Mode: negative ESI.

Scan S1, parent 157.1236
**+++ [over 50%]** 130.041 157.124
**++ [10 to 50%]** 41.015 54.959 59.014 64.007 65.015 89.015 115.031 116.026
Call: Ion C9H17O2-, likely [M-H]- of C9H18O2; structure open. Some main peaks are unassigned, so the spectrum may be mixed. The spectrum may be mixed. RT = 19.6 min CE 77.

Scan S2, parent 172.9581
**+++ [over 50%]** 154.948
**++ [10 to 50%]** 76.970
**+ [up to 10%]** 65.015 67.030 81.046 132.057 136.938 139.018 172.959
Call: Reads as inorganic or metal-containing ion. A better scan would help confirm this. Confidence 0.78. RT = 19.7 min CE 77.

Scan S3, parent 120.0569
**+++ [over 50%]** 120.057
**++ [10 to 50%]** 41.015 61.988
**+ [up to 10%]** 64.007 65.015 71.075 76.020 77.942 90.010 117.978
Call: Best ion formula, uncertain: C6H6N3-. RT = 19.7 min CE 77.

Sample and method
Source: Escherichia coli
Instrument: Thermo Orbitrap Exploris 240
Run details: material: bacterial cell pellet; treatment: untreated growth control; strain: clinical isolate; time: 4 h
Study: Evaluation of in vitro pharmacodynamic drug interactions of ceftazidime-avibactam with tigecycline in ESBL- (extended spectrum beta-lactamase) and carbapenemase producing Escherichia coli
